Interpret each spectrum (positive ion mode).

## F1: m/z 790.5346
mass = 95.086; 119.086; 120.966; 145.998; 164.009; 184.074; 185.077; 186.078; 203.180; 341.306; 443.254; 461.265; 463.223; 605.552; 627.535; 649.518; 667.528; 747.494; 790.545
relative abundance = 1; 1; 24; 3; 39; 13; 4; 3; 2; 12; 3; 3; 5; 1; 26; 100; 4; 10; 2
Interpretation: Losses from the precursor: C2H8NO4P to 649.518. Fragments: 627.535 C41H71O4+, 164.009 C2H8NNaO4P+. Ion formula probably C43H78NNaO8P+. Class: Glycerophospholipids. Retention time: 1284 s.

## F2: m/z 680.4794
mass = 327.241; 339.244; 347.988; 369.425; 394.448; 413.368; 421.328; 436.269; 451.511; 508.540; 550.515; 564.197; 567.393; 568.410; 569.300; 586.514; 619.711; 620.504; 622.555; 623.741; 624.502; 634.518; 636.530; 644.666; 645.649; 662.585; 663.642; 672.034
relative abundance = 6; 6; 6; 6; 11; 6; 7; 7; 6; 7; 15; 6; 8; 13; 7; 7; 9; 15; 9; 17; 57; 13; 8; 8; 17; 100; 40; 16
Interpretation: Ion formula C42H67NO4P+; adduct and structure open. This ion alone may not settle the call. Retention time: 1285 s.

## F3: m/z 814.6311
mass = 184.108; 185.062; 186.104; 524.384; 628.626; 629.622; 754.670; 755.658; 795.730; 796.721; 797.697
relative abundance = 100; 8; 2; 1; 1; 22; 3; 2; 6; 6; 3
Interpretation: Ion formula probably C46H89NO8P+. Retention time: 1356 s.

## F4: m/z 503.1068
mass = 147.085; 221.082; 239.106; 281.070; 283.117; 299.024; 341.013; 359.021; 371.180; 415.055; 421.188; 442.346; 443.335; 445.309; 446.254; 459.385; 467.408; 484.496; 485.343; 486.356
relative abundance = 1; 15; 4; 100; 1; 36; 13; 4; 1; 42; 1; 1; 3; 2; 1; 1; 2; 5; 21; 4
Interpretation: Reads as siloxane background ion. This scan alone may not settle the call. Retention time: 1377 s.

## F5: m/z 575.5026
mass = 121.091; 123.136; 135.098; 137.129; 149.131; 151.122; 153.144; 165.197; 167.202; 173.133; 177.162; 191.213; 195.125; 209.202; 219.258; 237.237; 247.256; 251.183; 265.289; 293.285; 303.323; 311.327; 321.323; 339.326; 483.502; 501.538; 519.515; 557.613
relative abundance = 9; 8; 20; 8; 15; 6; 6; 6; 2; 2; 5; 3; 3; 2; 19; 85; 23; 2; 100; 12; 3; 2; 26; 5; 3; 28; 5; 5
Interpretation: Peaks explained: 519.515 C35H67O2+, 339.326 C22H43O2+, 265.289 C19H37+. Ion formula probably C37H67O4+. Retention time: 1470 s.

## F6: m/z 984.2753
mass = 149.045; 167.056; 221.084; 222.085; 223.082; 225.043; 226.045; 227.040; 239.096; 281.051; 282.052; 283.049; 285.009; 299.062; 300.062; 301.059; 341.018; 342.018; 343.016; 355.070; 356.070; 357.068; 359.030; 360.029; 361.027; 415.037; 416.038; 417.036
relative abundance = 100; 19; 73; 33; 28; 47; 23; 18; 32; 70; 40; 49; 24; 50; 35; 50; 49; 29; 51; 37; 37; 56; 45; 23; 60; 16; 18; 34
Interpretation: By mass alone: 167.056 C6H7N4O2+, 149.045 C5H9O5+. Retention time: 1485 s.

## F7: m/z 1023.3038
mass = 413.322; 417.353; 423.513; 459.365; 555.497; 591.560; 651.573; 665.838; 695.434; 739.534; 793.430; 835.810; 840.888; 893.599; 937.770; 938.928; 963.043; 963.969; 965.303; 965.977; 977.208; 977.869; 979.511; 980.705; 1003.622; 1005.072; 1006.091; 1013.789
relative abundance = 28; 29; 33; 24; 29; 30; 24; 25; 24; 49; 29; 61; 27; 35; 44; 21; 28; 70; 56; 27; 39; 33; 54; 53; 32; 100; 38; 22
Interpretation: Ion formula probably C45H55N2O25+. This ion alone may not settle the call. Some main peaks are unassigned, so the spectrum may be mixed. Retention time: 1494 s.

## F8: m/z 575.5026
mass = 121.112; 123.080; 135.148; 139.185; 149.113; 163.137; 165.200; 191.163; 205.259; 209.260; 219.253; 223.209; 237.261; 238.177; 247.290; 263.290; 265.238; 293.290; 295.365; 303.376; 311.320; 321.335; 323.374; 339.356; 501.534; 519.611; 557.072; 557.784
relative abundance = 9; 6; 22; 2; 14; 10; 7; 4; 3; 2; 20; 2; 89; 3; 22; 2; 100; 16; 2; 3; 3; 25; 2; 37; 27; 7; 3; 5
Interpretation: Ion formula probably C37H67O4+. This scan alone may not settle the call. Some main peaks are unassigned, so the spectrum may be mixed. Retention time: 1505 s.

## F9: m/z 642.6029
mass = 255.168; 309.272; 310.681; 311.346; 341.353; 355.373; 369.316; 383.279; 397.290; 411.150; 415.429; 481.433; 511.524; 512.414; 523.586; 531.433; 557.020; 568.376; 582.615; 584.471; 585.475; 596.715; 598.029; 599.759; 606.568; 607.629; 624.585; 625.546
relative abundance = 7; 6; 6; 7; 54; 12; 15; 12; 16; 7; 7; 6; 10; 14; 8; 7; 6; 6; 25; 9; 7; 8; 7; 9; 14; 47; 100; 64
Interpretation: Ion formula probably C39H80NO5+. Retention time: 1516 s.

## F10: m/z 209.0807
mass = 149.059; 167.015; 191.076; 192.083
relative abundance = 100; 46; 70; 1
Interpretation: Ion C11H13O4+, likely [M+H]+ of C11H12O4; structure open. Some main peaks are unassigned, so the spectrum may be mixed. Retention time: 1529 s.

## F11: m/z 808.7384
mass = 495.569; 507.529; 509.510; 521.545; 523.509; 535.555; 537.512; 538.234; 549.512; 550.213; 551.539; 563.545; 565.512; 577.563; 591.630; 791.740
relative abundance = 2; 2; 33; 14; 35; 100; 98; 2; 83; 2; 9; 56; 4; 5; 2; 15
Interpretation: Peaks explained: 551.539 C36H71O3+, 523.509 C34H67O3+. Ion formula probably C50H98NO6+. Retention time: 1651 s.

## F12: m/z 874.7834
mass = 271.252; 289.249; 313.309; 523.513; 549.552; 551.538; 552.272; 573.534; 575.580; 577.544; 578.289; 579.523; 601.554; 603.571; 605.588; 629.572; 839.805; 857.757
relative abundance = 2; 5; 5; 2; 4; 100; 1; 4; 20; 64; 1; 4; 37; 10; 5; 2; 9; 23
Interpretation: Losses from the precursor: NH3 to 857.757. Fragments: 605.588 C40H77O3+, 603.571 C40H75O3+, 601.554 C40H73O3+. Ion formula probably C55H104NO6+. Retention time: 1683 s.

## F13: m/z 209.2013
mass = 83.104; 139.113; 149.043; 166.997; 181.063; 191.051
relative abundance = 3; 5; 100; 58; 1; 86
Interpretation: Reads as siloxane background ion. Retention time: 1740 s.

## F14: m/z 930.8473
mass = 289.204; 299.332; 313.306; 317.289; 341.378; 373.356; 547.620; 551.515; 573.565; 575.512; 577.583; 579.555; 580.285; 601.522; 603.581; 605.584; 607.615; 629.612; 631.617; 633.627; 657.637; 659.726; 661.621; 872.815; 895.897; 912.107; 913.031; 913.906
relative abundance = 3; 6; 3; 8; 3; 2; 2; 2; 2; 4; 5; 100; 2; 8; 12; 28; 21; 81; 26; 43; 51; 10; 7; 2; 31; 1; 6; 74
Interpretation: Ion formula C59H112NO6+; adduct and structure open. Retention time: 1750 s.

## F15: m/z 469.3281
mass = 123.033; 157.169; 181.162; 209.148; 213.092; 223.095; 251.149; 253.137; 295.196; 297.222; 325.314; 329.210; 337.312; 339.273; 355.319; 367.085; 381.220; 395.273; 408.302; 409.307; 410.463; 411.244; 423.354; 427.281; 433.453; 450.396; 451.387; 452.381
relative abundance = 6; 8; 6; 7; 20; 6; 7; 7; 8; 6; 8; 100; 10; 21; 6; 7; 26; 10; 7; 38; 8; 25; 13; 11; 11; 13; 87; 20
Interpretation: Fragments: 329.210 C19H30NaO3+, 297.222 C21H29O+, 223.095 C10H16NaO4+, 213.092 C14H13O2+. Ion formula probably C28H46NaO4+. Retention time: 1756 s.

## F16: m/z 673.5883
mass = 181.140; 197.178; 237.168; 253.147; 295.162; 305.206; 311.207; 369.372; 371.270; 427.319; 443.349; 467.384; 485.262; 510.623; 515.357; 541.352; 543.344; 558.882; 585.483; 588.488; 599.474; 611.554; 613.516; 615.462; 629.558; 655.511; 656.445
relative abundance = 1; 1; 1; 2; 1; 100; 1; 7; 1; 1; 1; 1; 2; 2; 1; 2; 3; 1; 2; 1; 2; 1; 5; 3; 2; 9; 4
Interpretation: Ion formula C45H78NaO2+; adduct and structure open. This scan alone may not settle the call. Some main peaks are unassigned, so the spectrum may be mixed. Retention time: 1770 s.

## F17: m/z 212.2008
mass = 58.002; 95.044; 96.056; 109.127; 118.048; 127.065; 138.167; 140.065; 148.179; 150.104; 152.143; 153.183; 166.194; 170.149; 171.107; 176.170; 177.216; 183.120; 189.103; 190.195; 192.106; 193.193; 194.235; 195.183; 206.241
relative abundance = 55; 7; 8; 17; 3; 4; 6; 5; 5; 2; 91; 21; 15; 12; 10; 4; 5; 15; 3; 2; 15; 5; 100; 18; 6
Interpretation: Ion formula probably C13H26NO+. Some main peaks are unassigned, so the spectrum may be mixed. Retention time: 1877 s.

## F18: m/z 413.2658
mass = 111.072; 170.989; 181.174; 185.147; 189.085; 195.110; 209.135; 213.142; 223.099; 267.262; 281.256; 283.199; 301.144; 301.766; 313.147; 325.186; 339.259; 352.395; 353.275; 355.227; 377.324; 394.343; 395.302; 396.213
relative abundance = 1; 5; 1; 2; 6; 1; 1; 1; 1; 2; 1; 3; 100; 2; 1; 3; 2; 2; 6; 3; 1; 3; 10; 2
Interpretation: Ion formula probably C24H38NaO4+. This scan alone may not settle the call. Some main peaks are unassigned, so the spectrum may be mixed. Retention time: 1939 s.

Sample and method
Species: Homo sapiens
MS platform: LTQ Orbitrap Velos
Study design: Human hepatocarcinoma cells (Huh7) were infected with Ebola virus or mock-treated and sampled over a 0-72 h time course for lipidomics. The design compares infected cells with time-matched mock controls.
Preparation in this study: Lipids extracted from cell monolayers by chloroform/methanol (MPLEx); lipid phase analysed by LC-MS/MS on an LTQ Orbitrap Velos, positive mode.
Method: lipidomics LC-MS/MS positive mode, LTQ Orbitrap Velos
Material: hepatocarcinoma cell line cells
Time: 0 h
Extract: chloroform/methanol lipid phase (MPLEx)
Treatment: Ebola virus infection
Dataset: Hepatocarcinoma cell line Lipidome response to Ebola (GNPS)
